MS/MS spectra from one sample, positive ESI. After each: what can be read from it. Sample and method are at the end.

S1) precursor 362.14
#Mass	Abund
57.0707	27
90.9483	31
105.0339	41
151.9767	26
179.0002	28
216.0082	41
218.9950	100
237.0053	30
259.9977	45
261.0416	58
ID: No confident match or formula. Observed at 11.0 min.

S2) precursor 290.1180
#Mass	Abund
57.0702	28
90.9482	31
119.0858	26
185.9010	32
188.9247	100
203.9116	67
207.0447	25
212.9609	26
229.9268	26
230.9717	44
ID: Low-mass fragments fit 119.0858 C9H11+, 57.0702 C4H9+. Observed at 11.0 min.

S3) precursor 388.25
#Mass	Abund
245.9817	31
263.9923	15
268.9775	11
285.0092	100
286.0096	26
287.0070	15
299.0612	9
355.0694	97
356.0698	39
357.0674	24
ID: Reads as siloxane background ion. Confidence 0.95. Observed at 11.0 min.

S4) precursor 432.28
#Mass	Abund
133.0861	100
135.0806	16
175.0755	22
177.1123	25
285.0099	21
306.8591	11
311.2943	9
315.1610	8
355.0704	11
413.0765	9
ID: Low-mass fragments fit 135.0806 C9H11O+, 133.0861 C6H13O3+. Often a marker: 133.0861 (polyethylene glycol unit); isomers are possible. Observed at 10.9 min.

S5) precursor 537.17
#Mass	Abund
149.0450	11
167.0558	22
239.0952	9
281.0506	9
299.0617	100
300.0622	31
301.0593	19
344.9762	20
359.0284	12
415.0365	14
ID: Reads as siloxane background ion. Confidence 0.95. Observed at 11.0 min.

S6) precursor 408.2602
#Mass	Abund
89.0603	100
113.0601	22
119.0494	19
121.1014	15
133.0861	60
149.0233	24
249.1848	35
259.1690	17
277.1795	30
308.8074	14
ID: Low-mass fragments fit 121.1014 C9H13+, 113.0601 C6H9O2+, 89.0603 C4H9O2+. Often a marker: 89.0603 (polyethylene glycol unit); isomers are possible. Observed at 10.8 min.

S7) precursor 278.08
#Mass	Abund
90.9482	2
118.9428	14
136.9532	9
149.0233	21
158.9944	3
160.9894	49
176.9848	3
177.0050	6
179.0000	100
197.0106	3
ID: Reads as metal adduct ion. Confidence 0.59. Observed at 11.0 min.

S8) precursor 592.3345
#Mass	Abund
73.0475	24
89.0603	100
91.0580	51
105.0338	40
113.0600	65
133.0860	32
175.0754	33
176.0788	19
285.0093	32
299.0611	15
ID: Low-mass fragments fit 113.0600 C6H9O2+, 89.0603 C4H9O2+. Often a marker: 89.0603 (polyethylene glycol unit); isomers are possible. Observed at 11.0 min.

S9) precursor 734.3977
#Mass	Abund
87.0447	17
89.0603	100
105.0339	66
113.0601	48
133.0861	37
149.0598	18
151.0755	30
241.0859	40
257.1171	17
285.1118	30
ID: Low-mass fragments fit 133.0861 C6H13O3+, 113.0601 C6H9O2+, 89.0603 C4H9O2+, 87.0447 C4H7O2+. Often a marker: 133.0861 (polyethylene glycol unit), 89.0603 (polyethylene glycol unit); isomers are possible. Observed at 11.0 min.

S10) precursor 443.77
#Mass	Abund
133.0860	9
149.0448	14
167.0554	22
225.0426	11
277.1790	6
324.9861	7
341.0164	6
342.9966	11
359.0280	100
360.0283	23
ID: Reads as siloxane background ion. Confidence 0.95. Observed at 10.9 min.

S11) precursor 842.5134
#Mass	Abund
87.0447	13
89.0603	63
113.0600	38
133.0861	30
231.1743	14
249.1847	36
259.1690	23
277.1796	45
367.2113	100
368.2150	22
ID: Low-mass fragments fit 113.0600 C6H9O2+, 89.0603 C4H9O2+, 87.0447 C4H7O2+. Often a marker: 89.0603 (polyethylene glycol unit); isomers are possible. Observed at 10.8 min.

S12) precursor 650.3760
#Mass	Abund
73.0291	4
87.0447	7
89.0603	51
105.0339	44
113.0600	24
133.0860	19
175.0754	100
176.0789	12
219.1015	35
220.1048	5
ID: Low-mass fragments fit 113.0600 C6H9O2+, 89.0603 C4H9O2+, 87.0447 C4H7O2+. Often a marker: 89.0603 (polyethylene glycol unit); isomers are possible. Observed at 10.9 min.

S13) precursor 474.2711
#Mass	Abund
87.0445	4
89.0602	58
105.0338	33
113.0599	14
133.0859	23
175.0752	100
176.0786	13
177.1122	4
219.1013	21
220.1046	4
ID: Low-mass fragments fit 113.0599 C6H9O2+, 89.0602 C4H9O2+. Often a marker: 89.0602 (polyethylene glycol unit); isomers are possible. Observed at 10.9 min.

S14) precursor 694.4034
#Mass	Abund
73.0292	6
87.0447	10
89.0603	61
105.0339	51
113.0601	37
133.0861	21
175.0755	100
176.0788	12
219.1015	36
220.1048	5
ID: Low-mass fragments fit 133.0861 C6H13O3+, 113.0601 C6H9O2+, 89.0603 C4H9O2+, 87.0447 C4H7O2+, 73.0292 C3H5O2+. Often a marker: 133.0861 (polyethylene glycol unit), 89.0603 (polyethylene glycol unit); isomers are possible. Observed at 11.0 min.

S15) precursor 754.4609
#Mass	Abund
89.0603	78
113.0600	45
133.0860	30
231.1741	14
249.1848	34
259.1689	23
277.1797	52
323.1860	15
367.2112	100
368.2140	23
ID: Low-mass fragments fit 113.0600 C6H9O2+, 89.0603 C4H9O2+. Often a marker: 89.0603 (polyethylene glycol unit); isomers are possible. Observed at 10.8 min.

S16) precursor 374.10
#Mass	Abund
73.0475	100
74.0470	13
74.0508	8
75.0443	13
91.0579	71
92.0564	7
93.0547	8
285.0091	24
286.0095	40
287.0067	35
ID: Reads as metal adduct ion. Confidence 0.53. Observed at 10.9 min.

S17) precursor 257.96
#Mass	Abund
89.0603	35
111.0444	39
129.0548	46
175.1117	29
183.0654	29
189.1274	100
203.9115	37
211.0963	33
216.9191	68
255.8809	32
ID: No confident match or formula. Observed at 10.9 min.

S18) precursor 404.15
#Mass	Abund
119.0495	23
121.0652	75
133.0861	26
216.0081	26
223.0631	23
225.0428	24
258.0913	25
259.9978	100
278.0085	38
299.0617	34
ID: Low-mass fragments fit 133.0861 C6H13O3+, 121.0652 C8H9O+. Often a marker: 133.0861 (polyethylene glycol unit); isomers are possible. Observed at 11.0 min.

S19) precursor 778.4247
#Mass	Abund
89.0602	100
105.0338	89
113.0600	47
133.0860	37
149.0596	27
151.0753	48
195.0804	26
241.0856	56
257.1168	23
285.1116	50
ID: Low-mass fragments fit 113.0600 C6H9O2+, 89.0602 C4H9O2+. Often a marker: 89.0602 (polyethylene glycol unit); isomers are possible. Observed at 11.0 min.

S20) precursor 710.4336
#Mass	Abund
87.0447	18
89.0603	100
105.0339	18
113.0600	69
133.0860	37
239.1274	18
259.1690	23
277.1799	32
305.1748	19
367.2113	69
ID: Low-mass fragments fit 113.0600 C6H9O2+, 89.0603 C4H9O2+, 87.0447 C4H7O2+. Often a marker: 89.0603 (polyethylene glycol unit); isomers are possible. Observed at 10.9 min.

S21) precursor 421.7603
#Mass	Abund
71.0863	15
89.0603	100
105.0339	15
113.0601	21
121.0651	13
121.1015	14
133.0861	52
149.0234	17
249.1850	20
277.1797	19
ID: Low-mass fragments fit 133.0861 C6H13O3+, 121.1015 C9H13+, 121.0651 C8H9O+, 113.0601 C6H9O2+, 89.0603 C4H9O2+, 71.0863 C5H11+. Often a marker: 133.0861 (polyethylene glycol unit), 89.0603 (polyethylene glycol unit); isomers are possible. Observed at 10.8 min.

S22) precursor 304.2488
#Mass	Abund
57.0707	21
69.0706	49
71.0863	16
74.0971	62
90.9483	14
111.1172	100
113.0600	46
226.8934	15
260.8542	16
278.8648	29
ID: Low-mass fragments fit 111.1172 C8H15+, 74.0971 C4H12N+, 71.0863 C5H11+, 69.0706 C5H9+. Observed at 11.0 min.

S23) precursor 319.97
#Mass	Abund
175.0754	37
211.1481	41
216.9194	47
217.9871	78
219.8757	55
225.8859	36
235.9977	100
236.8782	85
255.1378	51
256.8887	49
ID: Not annotated. Observed at 11.0 min.

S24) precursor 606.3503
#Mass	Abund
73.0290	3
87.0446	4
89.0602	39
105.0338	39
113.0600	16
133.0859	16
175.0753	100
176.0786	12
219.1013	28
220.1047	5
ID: Low-mass fragments fit 113.0600 C6H9O2+, 89.0602 C4H9O2+. Often a marker: 89.0602 (polyethylene glycol unit); isomers are possible. Observed at 10.9 min.

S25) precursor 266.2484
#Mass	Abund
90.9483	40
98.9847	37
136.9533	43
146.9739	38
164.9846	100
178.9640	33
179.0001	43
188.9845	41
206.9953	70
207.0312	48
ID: Unknown. Observed at 10.8 min.

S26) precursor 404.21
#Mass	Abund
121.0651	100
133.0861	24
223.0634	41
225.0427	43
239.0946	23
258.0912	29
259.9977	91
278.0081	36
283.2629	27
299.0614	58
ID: Low-mass fragments fit 133.0861 C6H13O3+, 121.0651 C8H9O+. Often a marker: 133.0861 (polyethylene glycol unit); isomers are possible. Observed at 10.8 min.

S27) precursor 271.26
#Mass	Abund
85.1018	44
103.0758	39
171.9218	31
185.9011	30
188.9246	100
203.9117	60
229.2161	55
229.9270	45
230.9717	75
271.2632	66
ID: No annotation. Observed at 11.0 min.

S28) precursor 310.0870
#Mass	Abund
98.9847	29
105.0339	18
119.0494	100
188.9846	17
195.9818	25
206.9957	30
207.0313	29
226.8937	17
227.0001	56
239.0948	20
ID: Probably not a sample metabolite as such: iron adduct ion, FeC11H25NO3Cl+. Confidence 0.75. Observed at 11.0 min.

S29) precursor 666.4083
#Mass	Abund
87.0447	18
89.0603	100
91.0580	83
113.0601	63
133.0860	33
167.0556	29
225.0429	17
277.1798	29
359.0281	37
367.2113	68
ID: Low-mass fragments fit 113.0601 C6H9O2+, 89.0603 C4H9O2+, 87.0447 C4H7O2+. Often a marker: 89.0603 (polyethylene glycol unit); isomers are possible. Observed at 10.8 min.

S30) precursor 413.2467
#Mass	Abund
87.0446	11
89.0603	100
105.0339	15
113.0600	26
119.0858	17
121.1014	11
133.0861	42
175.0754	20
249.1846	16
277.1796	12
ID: Low-mass fragments fit 121.1014 C9H13+, 119.0858 C9H11+, 113.0600 C6H9O2+, 89.0603 C4H9O2+, 87.0446 C4H7O2+. Often a marker: 89.0603 (polyethylene glycol unit); isomers are possible. Observed at 10.9 min.

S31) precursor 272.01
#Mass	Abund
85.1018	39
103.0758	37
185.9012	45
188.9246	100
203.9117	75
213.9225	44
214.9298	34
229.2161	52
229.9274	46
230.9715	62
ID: Not annotated. Observed at 10.8 min.

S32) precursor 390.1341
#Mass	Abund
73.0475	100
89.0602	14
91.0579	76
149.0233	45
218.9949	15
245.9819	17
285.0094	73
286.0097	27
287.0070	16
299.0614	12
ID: Low-mass fragments fit 89.0602 C4H9O2+. Observed at 10.9 min.

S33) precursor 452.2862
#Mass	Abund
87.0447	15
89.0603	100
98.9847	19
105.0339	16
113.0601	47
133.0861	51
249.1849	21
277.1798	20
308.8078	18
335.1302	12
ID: Low-mass fragments fit 113.0601 C6H9O2+, 89.0603 C4H9O2+, 87.0447 C4H7O2+. Often a marker: 89.0603 (polyethylene glycol unit); isomers are possible. Observed at 10.9 min.

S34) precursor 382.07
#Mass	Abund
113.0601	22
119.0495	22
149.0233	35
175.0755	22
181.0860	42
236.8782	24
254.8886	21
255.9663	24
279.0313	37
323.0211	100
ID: Low-mass fragments fit 113.0601 C6H9O2+. Observed at 10.9 min.

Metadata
Species: Theonella swinhoei
Mass spectrometer: Q Exactive
Preparation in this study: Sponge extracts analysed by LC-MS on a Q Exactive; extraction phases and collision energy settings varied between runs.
Project: Theonella swinhoei (white chemotype)
